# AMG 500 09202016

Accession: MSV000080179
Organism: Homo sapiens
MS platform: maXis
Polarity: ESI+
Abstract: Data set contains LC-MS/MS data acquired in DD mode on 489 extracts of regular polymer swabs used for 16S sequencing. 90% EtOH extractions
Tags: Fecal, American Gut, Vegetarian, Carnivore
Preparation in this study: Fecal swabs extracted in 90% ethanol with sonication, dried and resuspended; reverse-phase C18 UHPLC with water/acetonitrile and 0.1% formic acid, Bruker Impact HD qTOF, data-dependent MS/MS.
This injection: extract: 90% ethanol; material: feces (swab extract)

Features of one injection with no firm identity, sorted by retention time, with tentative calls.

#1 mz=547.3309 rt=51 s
87.0428:7 89.0591:54[C4H9O2+] 107.0672:7 119.0797:2 131.0673:6 133.0861:100[C6H13O3+] 134.0920:4 175.0983:7 177.1111:32[C8H17O4+] 178.1169:5 187.1424:2 198.0695:2 203.1129:2 221.1419:7 235.0378:2 239.1400:3 241.8873:2 265.1658:2 309.1928:4 347.0897:3 353.1912:2 371.2361:2 416.2657:3 503.2970:8 544.2243:2 544.2650:2 545.2647:3 547.3366:9[precursor]
Result: [M+H]+ of C24H50O13, probably dodecaethylene glycol, OCCOCCOCCOCCOCCOCCOCCOCCOCCOCCOCCOCCO. A better scan would help confirm this. Estimated probability 0.77.
Possible structures for C24H50O13 [M+H]+ (probability): 77% dodecaethylene glycol, OCCOCCOCCOCCOCCOCCOCCOCCOCCOCCOCCOCCO; 5% OCCOCCOCCOCCOCCOCCCCOCCOCCOCCOCCOCCOO; 18% other

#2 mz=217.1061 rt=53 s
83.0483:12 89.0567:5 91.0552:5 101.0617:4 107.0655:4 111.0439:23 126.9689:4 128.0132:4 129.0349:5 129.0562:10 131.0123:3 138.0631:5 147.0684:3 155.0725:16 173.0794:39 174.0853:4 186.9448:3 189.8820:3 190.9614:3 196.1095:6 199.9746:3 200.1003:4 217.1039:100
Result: Tentative composition C9H14N4NaO+. A better scan would help confirm this.

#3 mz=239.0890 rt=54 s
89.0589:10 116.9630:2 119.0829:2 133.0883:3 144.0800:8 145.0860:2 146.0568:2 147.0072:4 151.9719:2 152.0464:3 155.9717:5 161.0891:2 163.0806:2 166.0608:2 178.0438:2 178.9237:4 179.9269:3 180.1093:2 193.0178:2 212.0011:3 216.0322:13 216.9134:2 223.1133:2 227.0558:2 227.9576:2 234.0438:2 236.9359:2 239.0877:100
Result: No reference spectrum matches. No confident formula. Low-mass fragments fit 144.0800 C10H10N+, 89.0589 C4H9O2+. Commonly read as 89.0589 (polyethylene glycol unit), though other structures fit.

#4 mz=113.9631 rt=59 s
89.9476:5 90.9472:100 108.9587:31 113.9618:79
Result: Reads as iron adduct ion (FeC2H4NO+). A better scan would help confirm this. Estimated probability 0.94.

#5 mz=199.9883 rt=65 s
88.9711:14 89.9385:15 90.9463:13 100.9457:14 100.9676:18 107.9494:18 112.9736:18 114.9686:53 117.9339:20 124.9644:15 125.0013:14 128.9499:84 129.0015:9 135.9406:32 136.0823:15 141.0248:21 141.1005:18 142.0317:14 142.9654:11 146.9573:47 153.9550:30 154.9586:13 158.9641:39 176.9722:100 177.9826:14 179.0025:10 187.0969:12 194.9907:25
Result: Reads as inorganic or metal-containing ion. Estimated probability 0.80.

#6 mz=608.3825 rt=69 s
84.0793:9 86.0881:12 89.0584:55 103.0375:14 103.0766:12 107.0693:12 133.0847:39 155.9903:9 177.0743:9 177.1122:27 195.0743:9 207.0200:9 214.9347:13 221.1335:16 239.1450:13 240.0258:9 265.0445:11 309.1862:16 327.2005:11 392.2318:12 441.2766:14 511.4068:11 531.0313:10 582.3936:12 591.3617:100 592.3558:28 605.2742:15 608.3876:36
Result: Tentative composition C26H58NO14+.

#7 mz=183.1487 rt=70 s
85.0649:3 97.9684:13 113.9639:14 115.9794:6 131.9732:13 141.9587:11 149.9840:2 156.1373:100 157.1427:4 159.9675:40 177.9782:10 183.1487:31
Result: C10H19N2O+; most likely C10H18N2O as [M+H]+. No structure assigned.

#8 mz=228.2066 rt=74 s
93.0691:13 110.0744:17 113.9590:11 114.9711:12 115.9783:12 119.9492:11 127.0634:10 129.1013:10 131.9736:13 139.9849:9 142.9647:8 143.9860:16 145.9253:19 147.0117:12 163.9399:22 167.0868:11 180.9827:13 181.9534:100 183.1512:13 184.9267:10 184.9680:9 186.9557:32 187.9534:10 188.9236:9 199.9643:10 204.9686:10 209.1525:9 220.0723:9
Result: Tentative composition C12H26N3O+. This ion alone may not settle the call. Much of the strong signal is not assigned to this ion.

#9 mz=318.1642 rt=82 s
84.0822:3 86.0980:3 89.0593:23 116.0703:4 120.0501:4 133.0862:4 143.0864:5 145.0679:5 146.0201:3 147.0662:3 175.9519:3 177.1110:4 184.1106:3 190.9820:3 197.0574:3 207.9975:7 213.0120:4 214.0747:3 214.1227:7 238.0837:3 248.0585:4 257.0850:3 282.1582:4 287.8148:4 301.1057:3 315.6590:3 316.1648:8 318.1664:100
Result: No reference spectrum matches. No confident formula. Low-mass fragments fit 133.0862 C6H13O3+, 116.0703 C5H10NO2+, 89.0593 C4H9O2+. Commonly read as 133.0862 (polyethylene glycol unit), 89.0593 (polyethylene glycol unit), though other structures fit.

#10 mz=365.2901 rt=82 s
133.0601:6 139.9859:6 156.1387:77[C9H18NO+] 157.1417:15 161.0549:6 183.1492:100[C10H19N2O+ (C10H18N2O lost)] 184.0731:5 184.1519:8 186.0926:6 204.9730:8 226.8706:6 227.1989:7 253.0655:9 255.0173:6 262.0642:7 271.0275:5 285.1074:8 291.0751:5 304.1568:5 308.1240:6 312.8901:6 317.1978:5 339.6533:6 341.1055:5 348.1115:5 358.2327:7 363.1213:6 363.2043:6
Result: Ion formula C20H37N4O2+; adduct and structure open. A better scan would help confirm this. Estimated probability 0.94.

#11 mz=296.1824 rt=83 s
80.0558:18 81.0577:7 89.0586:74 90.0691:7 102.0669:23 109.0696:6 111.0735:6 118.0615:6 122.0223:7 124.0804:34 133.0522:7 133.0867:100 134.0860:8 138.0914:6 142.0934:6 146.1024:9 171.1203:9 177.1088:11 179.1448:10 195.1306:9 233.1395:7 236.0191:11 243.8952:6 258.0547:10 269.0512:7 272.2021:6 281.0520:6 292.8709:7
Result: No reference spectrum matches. No confident formula. Low-mass fragments fit 89.0586 C4H9O2+. Commonly read as 89.0586 (polyethylene glycol unit), though other structures fit.

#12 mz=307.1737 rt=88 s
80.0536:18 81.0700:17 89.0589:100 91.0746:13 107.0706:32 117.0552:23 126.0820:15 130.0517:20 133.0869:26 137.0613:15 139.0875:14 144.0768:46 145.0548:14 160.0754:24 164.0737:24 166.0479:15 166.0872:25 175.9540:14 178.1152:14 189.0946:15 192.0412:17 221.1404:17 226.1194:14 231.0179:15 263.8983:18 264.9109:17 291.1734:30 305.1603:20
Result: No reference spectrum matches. Tentative formulas, best first: C14H27O7+ (32% of fragment height). Low-mass fragments fit 117.0552 C5H9O3+, 107.0706 C4H11O3+, 91.0746 C4H11O2+, 89.0589 C4H9O2+, 81.0700 C6H9+. Commonly read as 89.0589 (polyethylene glycol unit), though other structures fit.

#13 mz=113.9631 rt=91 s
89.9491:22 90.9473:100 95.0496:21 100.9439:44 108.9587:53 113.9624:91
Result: Reads as iron adduct ion (FeC2H4NO+). A better scan would help confirm this. Estimated probability 0.94.

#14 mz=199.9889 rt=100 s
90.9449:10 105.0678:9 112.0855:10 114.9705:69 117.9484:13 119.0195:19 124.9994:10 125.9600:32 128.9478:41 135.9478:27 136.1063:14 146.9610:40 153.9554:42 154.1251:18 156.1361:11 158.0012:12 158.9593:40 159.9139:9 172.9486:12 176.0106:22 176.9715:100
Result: Reads as inorganic or metal-containing ion. Estimated probability 0.80.

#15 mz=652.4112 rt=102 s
89.0589:86[C4H9O2+] 91.0523:14 117.0710:13 131.0733:14 133.0876:65 175.0794:16 177.1123:61[C8H17O4+] 178.1142:13 193.1122:16 221.1494:12 265.1584:16[C19H21O+] 283.1728:14[C12H27O7+] 296.8857:15 327.1966:17[C24H25N+•] 386.2032:11 441.2616:26 452.9716:12 484.0363:14 503.7448:13 575.6806:21 591.3795:13 591.6024:12 635.3860:100[C28H59O15+ (NH3 lost)] 636.3692:29 637.4148:15 638.4227:14 649.3821:19 652.4125:97[precursor]
Result: Tentative composition C28H62NO15+. Class: Organooxygen compounds. Estimated probability 0.74.

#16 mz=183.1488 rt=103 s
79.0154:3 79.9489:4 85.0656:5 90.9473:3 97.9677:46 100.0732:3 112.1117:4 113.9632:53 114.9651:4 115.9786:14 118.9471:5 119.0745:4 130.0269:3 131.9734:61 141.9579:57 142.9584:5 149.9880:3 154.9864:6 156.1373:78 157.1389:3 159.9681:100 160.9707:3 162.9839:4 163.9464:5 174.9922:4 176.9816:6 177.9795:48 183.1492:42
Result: C10H19N2O+; most likely C10H18N2O as [M+H]+. No structure assigned. Much of the strong signal is not assigned to this ion.

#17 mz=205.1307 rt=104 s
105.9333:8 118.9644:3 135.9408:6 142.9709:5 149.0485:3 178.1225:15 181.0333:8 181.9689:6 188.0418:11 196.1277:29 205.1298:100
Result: Tentative composition C10H18N2NaO+. A better scan would help confirm this.

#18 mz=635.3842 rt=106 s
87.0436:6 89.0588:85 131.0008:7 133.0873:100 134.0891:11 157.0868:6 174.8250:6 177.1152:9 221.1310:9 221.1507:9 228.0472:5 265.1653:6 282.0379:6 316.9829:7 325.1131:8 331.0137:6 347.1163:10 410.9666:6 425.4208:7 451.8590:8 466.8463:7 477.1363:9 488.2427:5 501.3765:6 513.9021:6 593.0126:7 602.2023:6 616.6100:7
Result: Tentative composition C28H59O15+.

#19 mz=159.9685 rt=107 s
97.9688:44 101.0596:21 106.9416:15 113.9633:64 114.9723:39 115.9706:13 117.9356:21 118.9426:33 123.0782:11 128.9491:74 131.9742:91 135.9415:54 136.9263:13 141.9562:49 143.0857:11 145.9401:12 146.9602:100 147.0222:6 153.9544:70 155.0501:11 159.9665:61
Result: Reads as inorganic or metal-containing ion. Estimated probability 0.65.
